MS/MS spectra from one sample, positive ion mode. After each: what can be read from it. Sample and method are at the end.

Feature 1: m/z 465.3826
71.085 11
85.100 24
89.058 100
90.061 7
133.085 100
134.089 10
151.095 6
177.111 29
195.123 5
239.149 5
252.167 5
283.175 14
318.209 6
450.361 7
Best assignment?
Tentatively CCCCCCCCCCCCCOCCOCCOCCOCCOCCOCCO or a related isomer (C25H52O7, [M+H]+). Class: Organooxygen compounds. It comes off at 6.9 min.
Candidates for C25H52O7 [M+H]+, with the chance of each: CCCCCCCCCCCCCOCCOCCOCCOCCOCCOCCO: 0.42; CC(C)CCCCCCCCCCOCCOCCOCCOCCOCCOCCO: 0.05; something else: 0.53
Annotated peaks: 283.175 = C12H27O7+; 239.149 = C10H23O6+; 195.123 = C8H19O5+; 151.095 = C6H15O4+; 85.100 = C6H13+; 71.085 = C5H11+

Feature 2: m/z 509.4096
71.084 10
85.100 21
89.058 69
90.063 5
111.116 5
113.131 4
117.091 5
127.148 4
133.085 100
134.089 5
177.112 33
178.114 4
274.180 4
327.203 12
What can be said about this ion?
Ion formula probably C27H57O8+. It comes off at 6.9 min.
Candidates for C27H56O8 [M+H]+, with the chance of each: CCCCCCCCCCCCCOCCOCCOCCOCCOCCOCCOCCO: 0.21; CC(C)CCCCCCCCCCOCCOCCOCCOCCOCCOCCOCCO: 0.04; something else: 0.75
Annotated peaks: 117.091 = C6H13O2+; 113.131 = C8H17+; 111.116 = C8H15+; 85.100 = C6H13+; 71.084 = C5H11+

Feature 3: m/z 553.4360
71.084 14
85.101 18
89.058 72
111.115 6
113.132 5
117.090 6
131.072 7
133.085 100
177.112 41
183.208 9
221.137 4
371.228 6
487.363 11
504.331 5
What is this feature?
C29H61O9+; most likely C29H60O9 as [M+H]+. No structure assigned. A better scan would help confirm this. It comes off at 6.9 min.
Candidates for C29H60O9 [M+H]+, with the chance of each: CCCCCCCCCCCCCOCCOCCOCCOCCOCCOCCOCCOCCO: 0.26; CC(C)CCCCCCCCCCOCCOCCOCCOCCOCCOCCOCCOCCO: 0.03; something else: 0.71
Annotated peaks: 487.363 = C27H51O7+; 371.228 = C16H35O9+; 221.137 = C10H21O5+; 183.208 = C13H27+; 177.112 = C8H17O4+; 133.085 = C6H13O3+; 117.090 = C6H13O2+; 113.132 = C8H17+; 111.115 = C8H15+; 89.058 = C4H9O2+; 85.101 = C6H13+; 71.084 = C5H11+

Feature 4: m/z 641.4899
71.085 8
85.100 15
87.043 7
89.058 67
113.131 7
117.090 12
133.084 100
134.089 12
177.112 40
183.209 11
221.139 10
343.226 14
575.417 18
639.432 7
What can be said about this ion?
C33H69O11+; most likely C33H68O11 as [M+H]+. No structure assigned. Class: Organooxygen compounds. It comes off at 7.0 min.
Candidates for C33H68O11 [M+H]+, with the chance of each: C13-Alcohol-10-ethoxylate, CCCCCCCCCCCCCOCCOCCOCCOCCOCCOCCOCCOCCOCCOCCO: 0.44; CC(C)CCCCCCCCCCOCCOCCOCCOCCOCCOCCOCCOCCOCCOCCO: 0.05; something else: 0.51
Annotated peaks: 343.226 = C22H31O3+; 221.139 = C10H21O5+; 183.209 = C13H27+; 177.112 = C8H17O4+; 133.084 = C6H13O3+; 117.090 = C6H13O2+; 113.131 = C8H17+; 89.058 = C4H9O2+; 87.043 = C4H7O2+; 85.100 = C6H13+; 71.085 = C5H11+

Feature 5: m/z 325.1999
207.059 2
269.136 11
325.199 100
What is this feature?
Tentatively dibutyl 2-butoxybutanedioate, CCCCOC(=O)CC(OCCCC)C(=O)OCCCC (C16H30O5, [M+Na]+). Another ion of the same compound would help confirm this. It comes off at 7.0 min.
Annotated peaks: 325.199 = precursor; 269.136 = C12H22NaO5+

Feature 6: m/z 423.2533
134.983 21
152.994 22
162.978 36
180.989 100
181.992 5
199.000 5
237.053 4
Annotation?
Tentatively dibutyl 2-dibutoxyphosphorylbutanedioate, CCCCOC(=O)CC(C(=O)OCCCC)P(=O)(OCCCC)OCCCC (C20H39O7P, [M+H]+). Class: Organic phosphonic acids and derivatives. It comes off at 7.0 min.
Candidates for C20H39O7P [M+H]+, with the chance of each: dibutyl 2-dibutoxyphosphorylbutanedioate, CCCCOC(=O)CC(C(=O)OCCCC)P(=O)(OCCCC)OCCCC: 0.64; something else: 0.36
Annotated peaks: 180.989 = C4H6O6P+; 162.978 = C4H4O5P+; 152.994 = C3H6O5P+; 134.983 = C3H4O4P+

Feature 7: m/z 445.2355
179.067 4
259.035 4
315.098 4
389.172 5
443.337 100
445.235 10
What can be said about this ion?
Ion formula C20H39NaO7P+; adduct and structure open. Another ion of the same compound would help confirm this. Much of the strong signal is not assigned to this ion. It comes off at 7.0 min.

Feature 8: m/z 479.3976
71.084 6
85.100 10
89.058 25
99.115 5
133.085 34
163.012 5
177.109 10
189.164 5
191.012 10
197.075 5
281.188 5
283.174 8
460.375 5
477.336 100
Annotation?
Ion formula probably C26H55O7+. It comes off at 7.1 min.

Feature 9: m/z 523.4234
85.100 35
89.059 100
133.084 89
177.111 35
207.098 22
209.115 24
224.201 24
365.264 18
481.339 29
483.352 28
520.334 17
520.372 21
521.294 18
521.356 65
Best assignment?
C28H59O8+; most likely C28H58O8 as [M+H]+. No structure assigned. Class: Organooxygen compounds. A better scan would help confirm this. It comes off at 7.2 min.
Candidates for C28H58O8 [M+H]+, with the chance of each: CCCCCCCCCCCCCCOCCOCCOCCOCCOCCOCCOCCO: 0.43; something else: 0.57
Annotated peaks: 209.115 = C12H17O3+; 207.098 = C12H15O3+; 85.100 = C6H13+

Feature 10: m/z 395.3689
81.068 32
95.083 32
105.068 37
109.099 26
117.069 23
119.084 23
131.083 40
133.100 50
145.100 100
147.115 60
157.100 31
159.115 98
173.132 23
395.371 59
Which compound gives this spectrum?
Formula candidates: C29H47+ (100% of fragment height). Under C29H47+: peaks explained: 173.132 C13H17+, 159.115 C12H15+, 157.100 C12H13+, 147.115 C11H15+, 145.100 C11H13+, 133.100 C10H13+, 131.083 C10H11+, 119.084 C9H11+, 117.069 C9H9+, 109.099 C8H13+, 105.068 C8H9+, 95.083 C7H11+, 81.068 C6H9+. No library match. It comes off at 7.3 min.

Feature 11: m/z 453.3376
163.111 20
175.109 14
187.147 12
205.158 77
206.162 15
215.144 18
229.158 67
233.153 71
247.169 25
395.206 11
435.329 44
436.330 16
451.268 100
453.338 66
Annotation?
Ion formula C30H45O3+; adduct and structure open. A better scan would help confirm this. It comes off at 7.4 min.
Annotated peaks: 247.169 = C16H23O2+; 233.153 = C15H21O2+; 229.158 = C16H21O+; 205.158 = C14H21O+; 187.147 = C14H19+; 175.109 = C12H15O+; 163.111 = C11H15O+

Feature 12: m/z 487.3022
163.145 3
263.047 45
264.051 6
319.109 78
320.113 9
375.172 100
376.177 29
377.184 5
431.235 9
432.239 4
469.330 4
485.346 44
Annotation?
Tentatively CC(C)(C)c1cc2c(c(C(C)(C)C)c1)OP(=O)(O)Oc1c(cc(C(C)(C)C)cc1C(C)(C)C)C2 (C29H43O4P, [M+H]+). It comes off at 7.4 min.
Candidates for C29H43O4P [M+H]+, with the chance of each: CC(C)(C)c1cc2c(c(C(C)(C)C)c1)OP(=O)(O)Oc1c(cc(C(C)(C)C)cc1C(C)(C)C)C2: 0.56; something else: 0.44
Annotated peaks: 431.235 = C25H36O4P+; 377.184 = C21H30O4P+; 375.172 = C21H28O4P+; 319.109 = C17H20O4P+

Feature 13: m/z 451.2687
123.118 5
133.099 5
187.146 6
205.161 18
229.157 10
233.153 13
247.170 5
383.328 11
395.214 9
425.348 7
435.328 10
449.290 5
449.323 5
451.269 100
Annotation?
Ion formula probably C25H39O7+. It comes off at 7.4 min.

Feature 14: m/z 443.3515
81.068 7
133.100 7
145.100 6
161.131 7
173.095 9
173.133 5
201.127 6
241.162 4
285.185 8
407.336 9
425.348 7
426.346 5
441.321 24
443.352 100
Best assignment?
Ion formula probably C29H47O3+. It comes off at 7.4 min.
Candidates for C29H46O3 [M+H]+, with the chance of each: C=C1C(=CC=C2CCCC3(C)C2CCC3C(C)C=CCCCC(C)(C)O)CC(O)CC1O: 0.15; 7-dehydroporiferasterol peroxide, CCC(C=CC(C)C1CCC2C1(C)CCC1C23C=CC2(CC(O)CCC12C)OO3)C(C)C: 0.05; C=C1C(CO)CC(=CC=C2CCCC3(C)C2CCC3C(C)C=CCC(C)OC)CC1OC: 0.04; something else: 0.76
Annotated peaks: 443.352 = precursor; 285.185 = C19H25O2+; 201.127 = C14H17O+; 173.133 = C13H17+; 173.095 = C12H13O+; 161.131 = C12H17+; 145.100 = C11H13+; 133.100 = C10H13+; 81.068 = C6H9+

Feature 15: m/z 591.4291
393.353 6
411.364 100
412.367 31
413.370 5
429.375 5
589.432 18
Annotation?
C35H59O7+; most likely C35H58O7 as [M+H]+. No structure assigned. It comes off at 7.5 min.

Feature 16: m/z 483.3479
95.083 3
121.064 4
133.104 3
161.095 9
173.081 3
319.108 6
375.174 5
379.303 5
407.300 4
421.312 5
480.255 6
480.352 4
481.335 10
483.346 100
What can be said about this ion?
Ion formula C29H48NaO4+; adduct and structure open. Another ion of the same compound would help confirm this. It comes off at 7.5 min.

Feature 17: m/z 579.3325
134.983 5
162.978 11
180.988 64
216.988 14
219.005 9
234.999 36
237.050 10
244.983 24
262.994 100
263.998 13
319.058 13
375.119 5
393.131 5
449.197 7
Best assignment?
Ion formula probably C28H52O10P+. A better scan would help confirm this. It comes off at 7.8 min.
Candidates for C28H51O10P [M+H]+, with the chance of each: CCCCOC(=O)CC(C(=O)OCCCC)P(=O)(OCCCC)C(CC(=O)OCCCC)C(=O)OCCCC (in silico): 0.10; something else: 0.90
Annotated peaks: 393.131 = C16H26O9P+; 244.983 = C8H6O7P+; 216.988 = C7H6O6P+; 180.988 = C4H6O6P+; 162.978 = C4H4O5P+; 134.983 = C3H4O4P+

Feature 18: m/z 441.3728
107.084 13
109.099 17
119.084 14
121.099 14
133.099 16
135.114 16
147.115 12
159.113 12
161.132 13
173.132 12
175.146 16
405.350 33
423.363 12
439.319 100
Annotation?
C30H49O2+; most likely C30H48O2 as [M+H]+. No structure assigned. It comes off at 7.9 min.
Annotated peaks: 423.363 = C30H47O+; 405.350 = C30H45+; 175.146 = C13H19+; 173.132 = C13H17+; 161.132 = C12H17+; 147.115 = C11H15+; 135.114 = C10H15+; 133.099 = C10H13+; 121.099 = C9H13+; 119.084 = C9H11+; 109.099 = C8H13+; 107.084 = C8H11+

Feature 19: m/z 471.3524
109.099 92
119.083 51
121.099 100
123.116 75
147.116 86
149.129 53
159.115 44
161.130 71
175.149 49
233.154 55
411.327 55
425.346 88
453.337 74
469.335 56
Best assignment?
Ion formula probably C30H47O4+. It comes off at 8.0 min.
Annotated peaks: 453.337 = C30H45O3+; 411.327 = C28H43O2+; 233.154 = C15H21O2+; 161.130 = C12H17+; 159.115 = C12H15+; 147.116 = C11H15+; 123.116 = C9H15+; 121.099 = C9H13+; 119.083 = C9H11+; 109.099 = C8H13+

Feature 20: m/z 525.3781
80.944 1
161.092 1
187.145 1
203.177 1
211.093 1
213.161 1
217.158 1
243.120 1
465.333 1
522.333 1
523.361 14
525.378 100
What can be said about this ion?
Ion formula C28H54NaO7+; adduct and structure open. A better scan would help confirm this. It comes off at 8.1 min.

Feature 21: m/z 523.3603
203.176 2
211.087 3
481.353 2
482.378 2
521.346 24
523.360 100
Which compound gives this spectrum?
Ion formula probably C28H52NaO7+. A better scan would help confirm this. It comes off at 8.2 min.

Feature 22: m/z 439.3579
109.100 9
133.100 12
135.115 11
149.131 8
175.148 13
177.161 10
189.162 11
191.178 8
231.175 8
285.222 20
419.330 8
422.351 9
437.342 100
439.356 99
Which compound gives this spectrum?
Ion formula C30H47O2+; adduct and structure open. It comes off at 8.5 min.

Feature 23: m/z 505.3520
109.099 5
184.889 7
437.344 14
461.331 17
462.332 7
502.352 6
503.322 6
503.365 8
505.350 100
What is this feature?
Ion formula probably C28H50NaO6+. Another ion of the same compound would help confirm this. It comes off at 8.5 min.

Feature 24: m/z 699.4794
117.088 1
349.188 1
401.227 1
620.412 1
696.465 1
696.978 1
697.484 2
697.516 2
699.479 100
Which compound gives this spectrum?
Ion formula probably C40H68NaO8+. A better scan would help confirm this. It comes off at 8.6 min.

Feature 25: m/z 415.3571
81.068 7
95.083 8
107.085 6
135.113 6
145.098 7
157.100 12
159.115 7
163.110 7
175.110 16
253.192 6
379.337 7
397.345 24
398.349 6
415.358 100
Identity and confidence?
C28H47O2+; most likely C28H46O2 as [M+H]+. No structure assigned. A better scan would help confirm this. It comes off at 8.8 min.
Candidates for C28H46O2 [M+H]+, with the chance of each: CC(C)C(C)CCC(C)C1CCC2C3C(C=O)=C4CC(O)CCC4(C)C3CCC12C: 0.11; 7-Ketocampesterol, CC(C)C(C)CCC(C)C1CCC2C3C(=O)C=C4CC(O)CCC4(C)C3CCC12C: 0.06; CC(CCCC(C)(C)C)C1CCC2C3C(=O)C=C4CC(O)CCC4(C)C3CCC12C: 0.04; CCC(CCCC1CCC2C3C(=O)C=C4CC(O)CCC4(C)C3CCC12C)C(C)C: 0.04; something else: 0.75
Annotated peaks: 415.358 = precursor; 397.345 = C28H45O+; 379.337 = C28H43+; 175.110 = C12H15O+; 163.110 = C11H15O+; 159.115 = C12H15+; 157.100 = C12H13+; 145.098 = C11H13+; 107.085 = C8H11+; 95.083 = C7H11+; 81.068 = C6H9+

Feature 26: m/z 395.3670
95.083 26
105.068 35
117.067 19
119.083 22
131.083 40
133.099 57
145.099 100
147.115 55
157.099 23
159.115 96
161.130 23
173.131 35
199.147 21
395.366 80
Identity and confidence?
C29H47+; most likely C29H50O2 as [M+H-2H2O]+. No structure assigned. Class: Steroids and steroid derivatives. It comes off at 8.9 min.
Annotated peaks: 395.366 = precursor; 199.147 = C15H19+; 173.131 = C13H17+; 161.130 = C12H17+; 159.115 = C12H15+; 157.099 = C12H13+; 147.115 = C11H15+; 145.099 = C11H13+; 133.099 = C10H13+; 131.083 = C10H11+; 119.083 = C9H11+; 117.067 = C9H9+; 105.068 = C8H9+; 95.083 = C7H11+

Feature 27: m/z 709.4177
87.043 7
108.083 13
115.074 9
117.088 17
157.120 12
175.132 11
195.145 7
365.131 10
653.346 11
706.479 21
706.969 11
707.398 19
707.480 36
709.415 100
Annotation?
Mass differences fit C4H8 to 653.346. Fragments with one fitting formula: 87.043 C4H7O2+. Formula: undetermined. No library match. It comes off at 9.0 min.

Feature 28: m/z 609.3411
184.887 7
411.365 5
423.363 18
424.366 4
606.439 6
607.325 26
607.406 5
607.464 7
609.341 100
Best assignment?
Reads as siloxane background ion. A better scan would help confirm this. It comes off at 9.2 min.

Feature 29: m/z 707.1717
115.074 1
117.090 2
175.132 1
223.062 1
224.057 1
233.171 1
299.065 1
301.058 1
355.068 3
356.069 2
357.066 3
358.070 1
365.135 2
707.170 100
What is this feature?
Reads as siloxane background ion. A better scan would help confirm this. It comes off at 9.2 min.

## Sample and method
Species: Homo sapiens
Instrument: maXis
Preparation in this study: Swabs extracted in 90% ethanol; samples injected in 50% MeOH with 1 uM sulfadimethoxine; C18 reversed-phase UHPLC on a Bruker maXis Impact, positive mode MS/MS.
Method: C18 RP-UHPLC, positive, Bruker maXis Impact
Material: rectal swab
Clinical group: pregnant
Treatment: before probiotic supplement
Title: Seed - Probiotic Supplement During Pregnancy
